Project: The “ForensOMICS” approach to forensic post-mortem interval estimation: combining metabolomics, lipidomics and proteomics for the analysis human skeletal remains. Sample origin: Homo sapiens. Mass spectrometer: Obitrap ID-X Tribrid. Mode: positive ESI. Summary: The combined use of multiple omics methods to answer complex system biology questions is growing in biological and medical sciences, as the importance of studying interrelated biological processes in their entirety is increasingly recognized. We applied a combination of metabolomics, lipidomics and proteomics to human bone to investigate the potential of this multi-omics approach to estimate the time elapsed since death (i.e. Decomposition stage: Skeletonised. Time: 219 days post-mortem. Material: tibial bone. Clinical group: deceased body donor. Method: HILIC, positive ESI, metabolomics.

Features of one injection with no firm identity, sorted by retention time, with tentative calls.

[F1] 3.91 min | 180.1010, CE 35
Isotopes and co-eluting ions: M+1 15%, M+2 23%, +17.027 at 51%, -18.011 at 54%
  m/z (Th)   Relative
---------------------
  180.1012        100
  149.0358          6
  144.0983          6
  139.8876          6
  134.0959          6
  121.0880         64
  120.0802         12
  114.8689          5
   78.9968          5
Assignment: Likely formula C10H13NO2 ([M+H]+, ion C10H14NO2+).
Annotated peaks: 180.1012 C10H14NO2+ precursor; 134.0959 C9H12N+ (loss of CH2O2); 121.0880 C8H11N+•; 120.0802 C8H10N+ (loss of C2H4O2)

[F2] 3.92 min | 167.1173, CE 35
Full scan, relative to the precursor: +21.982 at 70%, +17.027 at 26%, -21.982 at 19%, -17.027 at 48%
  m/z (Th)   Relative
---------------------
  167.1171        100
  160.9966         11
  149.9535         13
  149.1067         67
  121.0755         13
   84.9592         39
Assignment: Likely formula C9H14N2O ([M+H]+, ion C9H15N2O+).
Annotated peaks: 167.1171 C9H15N2O+ precursor; 149.1067 C9H13N2+ (loss of H2O); 121.0755 C7H9N2+ (loss of C2H6O)
Possible structures for C9H14N2O [M+H]+ (probability): CCCc1nc(CO)cnc1C (in silico) (7%); Cc1cc(C(C)(C)O)ncc1N (in silico) (3%); CCc1cnc(C(C)O)c(C)n1 (in silico) (3%); other (87%)

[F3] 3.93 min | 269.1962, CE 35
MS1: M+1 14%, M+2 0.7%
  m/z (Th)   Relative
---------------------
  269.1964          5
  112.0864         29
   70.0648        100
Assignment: Tentative composition C13H25N4O2+. A better scan would help confirm this.
Annotated peaks: 269.1964 C13H25N4O2+ precursor; 112.0864 C5H10N3+; 70.0648 C4H8N+
